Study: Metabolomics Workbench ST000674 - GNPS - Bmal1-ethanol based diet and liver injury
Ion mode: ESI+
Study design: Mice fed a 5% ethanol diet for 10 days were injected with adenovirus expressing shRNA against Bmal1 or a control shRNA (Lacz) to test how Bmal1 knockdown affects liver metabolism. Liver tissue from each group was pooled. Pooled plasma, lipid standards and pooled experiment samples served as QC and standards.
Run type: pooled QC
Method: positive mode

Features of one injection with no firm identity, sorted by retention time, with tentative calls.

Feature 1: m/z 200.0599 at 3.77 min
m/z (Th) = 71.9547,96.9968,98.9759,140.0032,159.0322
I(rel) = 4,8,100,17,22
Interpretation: Reads as calcium adduct ion (CaC7H14NO3+).

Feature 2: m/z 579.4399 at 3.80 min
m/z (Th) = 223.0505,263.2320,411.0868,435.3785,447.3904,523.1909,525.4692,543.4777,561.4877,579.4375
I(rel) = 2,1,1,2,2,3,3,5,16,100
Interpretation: The ion is C36H60NaO4+. This ion alone may not settle the call.

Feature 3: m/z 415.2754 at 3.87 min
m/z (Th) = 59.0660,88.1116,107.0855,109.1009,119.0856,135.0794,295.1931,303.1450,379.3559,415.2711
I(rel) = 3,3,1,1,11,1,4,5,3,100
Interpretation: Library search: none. No formula scored well. By mass alone: 119.0856 C9H11+, 107.0855 C8H11+, 88.1116 C5H14N+.

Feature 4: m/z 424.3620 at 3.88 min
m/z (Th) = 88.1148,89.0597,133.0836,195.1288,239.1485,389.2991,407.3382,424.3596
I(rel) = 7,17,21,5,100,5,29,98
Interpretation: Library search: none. No formula scored well. Mass differences fit NH3 to 407.3382. By mass alone: 89.0597 C4H9O2+. Commonly read as 89.0597 (polyethylene glycol unit), though other structures fit.

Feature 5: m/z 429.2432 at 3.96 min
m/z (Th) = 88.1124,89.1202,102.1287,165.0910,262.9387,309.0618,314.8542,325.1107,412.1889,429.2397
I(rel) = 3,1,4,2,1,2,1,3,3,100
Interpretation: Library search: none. No formula scored well. By mass alone: 102.1287 C6H16N+, 88.1124 C5H14N+.

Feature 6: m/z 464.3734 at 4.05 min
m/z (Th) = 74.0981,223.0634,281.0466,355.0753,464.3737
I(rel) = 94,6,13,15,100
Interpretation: Best ion formula, uncertain: C28H50NO4+. This scan alone may not settle the call. Much of the strong signal is not assigned to this ion.

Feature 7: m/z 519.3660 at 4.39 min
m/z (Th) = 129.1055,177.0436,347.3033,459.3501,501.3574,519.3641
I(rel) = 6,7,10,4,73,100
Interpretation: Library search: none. No formula scored well. Mass differences fit H2O to 501.3574.

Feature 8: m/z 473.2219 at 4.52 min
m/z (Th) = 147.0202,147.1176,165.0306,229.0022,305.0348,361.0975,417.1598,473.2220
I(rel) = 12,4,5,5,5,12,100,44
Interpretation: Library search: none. Ranked ion formulas (unconfirmed): C23H39O6P2+ (100% of fragment height). Mass differences fit C4H8 to 417.1598.

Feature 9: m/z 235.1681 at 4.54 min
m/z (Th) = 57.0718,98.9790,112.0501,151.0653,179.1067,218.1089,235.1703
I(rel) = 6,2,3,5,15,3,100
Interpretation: [M+H]+ of C15H22O2; a weak lead is 3,5-Ditert-butyl-4-hydroxybenzaldehyde, CC(C)(C)c1cc(C=O)cc(C(C)(C)C)c1O or something close to it.

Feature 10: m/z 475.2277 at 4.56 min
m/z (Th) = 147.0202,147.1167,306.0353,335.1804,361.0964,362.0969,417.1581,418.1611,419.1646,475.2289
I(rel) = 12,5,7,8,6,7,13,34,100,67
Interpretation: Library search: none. No formula scored well. Mass differences fit C4H8 to 419.1646. By mass alone: 147.1167 C11H15+.

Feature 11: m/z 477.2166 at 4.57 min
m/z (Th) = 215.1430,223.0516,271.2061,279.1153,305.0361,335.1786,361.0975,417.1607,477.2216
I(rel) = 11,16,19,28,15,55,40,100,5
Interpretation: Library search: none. Ranked ion formulas (unconfirmed): C29H34O4P+ (96% of fragment height). Assuming C29H34O4P+: fragment formulas: 417.1607 C26H26O3P+, 361.0975 C22H18O3P+, 305.0361 C18H10O3P+, 279.1153 C15H20O3P+, 271.2061 C19H27O+, 223.0516 C11H12O3P+, 215.1430 C15H19O+.

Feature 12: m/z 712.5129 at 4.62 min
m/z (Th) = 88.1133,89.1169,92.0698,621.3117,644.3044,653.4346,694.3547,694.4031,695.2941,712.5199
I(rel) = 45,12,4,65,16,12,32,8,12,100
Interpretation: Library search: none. No formula scored well. By mass alone: 92.0698 C3H10NO2+, 88.1133 C5H14N+.

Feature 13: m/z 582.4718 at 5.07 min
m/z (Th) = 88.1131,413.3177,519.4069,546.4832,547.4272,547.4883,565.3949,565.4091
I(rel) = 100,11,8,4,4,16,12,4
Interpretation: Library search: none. Ranked ion formulas (unconfirmed): C34H64NO6+ (61% of fragment height). By mass alone: 88.1131 C5H14N+.

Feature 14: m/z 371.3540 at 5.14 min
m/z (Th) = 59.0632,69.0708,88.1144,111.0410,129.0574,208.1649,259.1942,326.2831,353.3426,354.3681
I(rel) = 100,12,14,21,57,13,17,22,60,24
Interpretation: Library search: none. No formula scored well. Mass differences fit H2O to 353.3426. By mass alone: 69.0708 C5H9+.

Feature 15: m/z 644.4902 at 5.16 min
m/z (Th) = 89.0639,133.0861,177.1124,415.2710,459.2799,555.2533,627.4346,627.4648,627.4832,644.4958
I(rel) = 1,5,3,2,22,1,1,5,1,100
ann = -,C6H13O3+,C8H17O4+,-,C20H43O11+,-,-,C32H67O11+ (loss of NH3),-,C32H70NO11+ precursor
Interpretation: [M+NH4]+ of C32H66O11; a weak lead is CCCCCCCCCCCCOCCOCCOCCOCCOCCOCCOCCOCCOCCOCCO or something close to it. Class: Organooxygen compounds.
Ranked candidates for C32H66O11 [M+NH4]+: CCCCCCCCCCCCOCCOCCOCCOCCOCCOCCOCCOCCOCCOCCO (0.19); CCCCCCCCCCC(C)OCCOCCOCCOCCOCCOCCOCCOCCOCCOCCO (in silico) (0.03); something else (0.78)

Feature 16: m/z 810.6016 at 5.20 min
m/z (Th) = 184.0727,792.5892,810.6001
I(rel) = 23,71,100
ann = C5H15NO4P+,C46H83NO7P+ (loss of H2O),C46H85NO8P+ precursor
Interpretation: Best ion formula, uncertain: C46H85NO8P+.

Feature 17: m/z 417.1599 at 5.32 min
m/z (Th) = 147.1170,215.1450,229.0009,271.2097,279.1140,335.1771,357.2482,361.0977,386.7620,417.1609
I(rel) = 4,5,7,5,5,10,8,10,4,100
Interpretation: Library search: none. No formula scored well. Mass differences fit C4H8 to 361.0977. By mass alone: 147.1170 C11H15+.

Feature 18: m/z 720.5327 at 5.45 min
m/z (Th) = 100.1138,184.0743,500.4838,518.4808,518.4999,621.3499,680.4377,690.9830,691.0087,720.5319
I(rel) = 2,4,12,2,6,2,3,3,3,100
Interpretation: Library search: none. Ranked ion formulas (unconfirmed): C42H75NO6P+ (55% of fragment height).

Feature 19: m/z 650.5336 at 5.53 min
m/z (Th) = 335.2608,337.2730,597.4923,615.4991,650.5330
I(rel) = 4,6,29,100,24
ann = C21H35O3+,C21H37O3+,C39H65O4+ (loss of 2 H2O + NH3),C39H67O5+ (loss of H2O + NH3),C39H72NO6+ precursor
Interpretation: Likely formula C39H68O6 ([M+NH4]+, ion C39H72NO6+). Class: Glycerolipids.

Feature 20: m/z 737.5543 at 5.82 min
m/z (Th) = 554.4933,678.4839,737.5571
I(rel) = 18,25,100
ann = -,C37H70NNaO6P+ (loss of C3H9N),C40H79N2NaO6P+ precursor
Interpretation: Likely formula C40H79N2O6P ([M+Na]+, ion C40H79N2NaO6P+).

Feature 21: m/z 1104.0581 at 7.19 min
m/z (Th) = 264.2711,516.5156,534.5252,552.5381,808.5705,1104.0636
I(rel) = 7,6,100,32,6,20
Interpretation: Best ion formula, uncertain: C70H139N2O6+. Much of the strong signal is not assigned to this ion.

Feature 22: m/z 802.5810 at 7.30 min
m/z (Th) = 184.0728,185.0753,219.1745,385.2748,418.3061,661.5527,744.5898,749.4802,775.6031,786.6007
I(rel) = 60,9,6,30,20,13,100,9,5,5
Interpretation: Best ion formula, uncertain: C47H81NO7P+. This scan alone may not settle the call.

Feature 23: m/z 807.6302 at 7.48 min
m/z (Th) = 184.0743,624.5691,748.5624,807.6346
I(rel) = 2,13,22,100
ann = -,-,C42H80NNaO6P+ (loss of C3H9N),C45H89N2NaO6P+ precursor
Interpretation: Likely the lipid SM 40:2;O2 (C45H89N2O6P, [M+Na]+). This scan alone may not settle the call.

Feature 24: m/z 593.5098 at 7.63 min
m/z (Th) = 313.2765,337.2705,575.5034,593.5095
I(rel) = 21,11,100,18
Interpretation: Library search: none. Ranked ion formulas (unconfirmed): C32H69N2O7+ (89% of fragment height). Mass differences fit H2O to 575.5034.

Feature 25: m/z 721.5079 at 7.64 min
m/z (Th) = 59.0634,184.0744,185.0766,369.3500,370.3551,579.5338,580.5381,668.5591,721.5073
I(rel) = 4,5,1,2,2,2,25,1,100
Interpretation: Best ion formula, uncertain: C44H70N2O4P+. This ion alone may not settle the call.

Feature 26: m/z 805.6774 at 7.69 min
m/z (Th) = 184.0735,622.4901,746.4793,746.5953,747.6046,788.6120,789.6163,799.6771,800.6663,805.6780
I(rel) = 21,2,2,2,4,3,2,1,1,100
ann = C5H15NO4P+,-,-,-,C41H84N2O7P+ (loss of C4H10),-,-,-,-,C45H94N2O7P+ precursor
Interpretation: Best ion formula, uncertain: C45H94N2O7P+.

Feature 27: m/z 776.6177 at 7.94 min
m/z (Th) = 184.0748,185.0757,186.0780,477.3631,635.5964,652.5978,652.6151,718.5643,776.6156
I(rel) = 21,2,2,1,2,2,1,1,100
ann = -,-,-,-,C41H79O4+,-,-,-,C43H87NO8P+ precursor
Interpretation: Best ion formula, uncertain: C43H87NO8P+. Class: Glycerophospholipids.

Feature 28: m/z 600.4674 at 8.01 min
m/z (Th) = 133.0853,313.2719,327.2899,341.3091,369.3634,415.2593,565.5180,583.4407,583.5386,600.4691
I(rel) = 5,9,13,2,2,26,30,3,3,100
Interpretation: The ion is C30H66NO10+.

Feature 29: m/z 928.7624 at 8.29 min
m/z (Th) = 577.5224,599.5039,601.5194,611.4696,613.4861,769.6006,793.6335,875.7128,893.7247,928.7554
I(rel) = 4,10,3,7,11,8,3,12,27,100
ann = C37H69O4+,C39H67O4+,C39H69O4+,C39H63O5+,C39H65O5+,C48H81O7+,-,C57H95O6+ (loss of 2 H2O + NH3),C57H97O7+ (loss of H2O + NH3),C57H102NO8+ precursor
Interpretation: Best ion formula, uncertain: C57H102NO8+.

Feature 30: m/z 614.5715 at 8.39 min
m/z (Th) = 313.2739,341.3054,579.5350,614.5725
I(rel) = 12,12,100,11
ann = C19H37O3+,C21H41O3+,C37H71O4+ (loss of H2O + NH3),C37H76NO5+ precursor
Interpretation: Likely formula C37H72O5 ([M+NH4]+, ion C37H76NO5+). Class: Glycerolipids.
